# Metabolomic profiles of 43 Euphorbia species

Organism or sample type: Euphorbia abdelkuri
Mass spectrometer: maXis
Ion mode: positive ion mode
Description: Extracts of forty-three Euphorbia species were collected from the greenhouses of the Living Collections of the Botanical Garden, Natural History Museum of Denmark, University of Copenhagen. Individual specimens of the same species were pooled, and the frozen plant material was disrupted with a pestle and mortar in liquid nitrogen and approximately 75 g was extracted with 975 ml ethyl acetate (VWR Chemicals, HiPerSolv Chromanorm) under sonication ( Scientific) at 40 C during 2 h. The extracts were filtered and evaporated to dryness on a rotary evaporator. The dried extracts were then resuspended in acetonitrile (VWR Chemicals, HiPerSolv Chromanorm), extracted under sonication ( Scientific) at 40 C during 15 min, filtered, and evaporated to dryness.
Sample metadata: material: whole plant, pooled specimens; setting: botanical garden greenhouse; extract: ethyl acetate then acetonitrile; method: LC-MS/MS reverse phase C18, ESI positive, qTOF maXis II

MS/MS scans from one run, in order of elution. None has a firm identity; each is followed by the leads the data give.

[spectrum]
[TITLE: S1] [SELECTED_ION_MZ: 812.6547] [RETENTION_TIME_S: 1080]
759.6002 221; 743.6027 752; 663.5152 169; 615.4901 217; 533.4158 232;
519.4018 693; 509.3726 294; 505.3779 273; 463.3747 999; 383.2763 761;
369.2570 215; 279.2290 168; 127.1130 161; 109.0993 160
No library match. No confident formula.

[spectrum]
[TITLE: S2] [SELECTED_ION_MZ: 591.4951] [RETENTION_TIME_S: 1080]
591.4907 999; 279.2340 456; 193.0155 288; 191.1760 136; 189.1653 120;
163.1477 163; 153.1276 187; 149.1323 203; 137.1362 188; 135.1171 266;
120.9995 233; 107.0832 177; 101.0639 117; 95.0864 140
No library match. No confident formula. Small ions: 163.1477 C12H19+.

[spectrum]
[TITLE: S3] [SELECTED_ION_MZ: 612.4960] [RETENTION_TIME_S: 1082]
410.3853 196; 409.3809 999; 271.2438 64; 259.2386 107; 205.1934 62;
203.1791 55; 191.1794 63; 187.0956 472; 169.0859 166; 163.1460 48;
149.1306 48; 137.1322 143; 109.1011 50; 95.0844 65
Ion C39H66NO4+, likely [M+NH4]+ of C39H62O4; structure open. (p = 0.87).
Peak formulas, by exact mass: m/z 95.0844 C7H11+ | m/z 109.1011 C8H13+ | m/z 137.1322 C10H17+ | m/z 187.0956 C9H15O4+ | m/z 205.1934 C15H25+ | m/z 409.3809 C30H49+
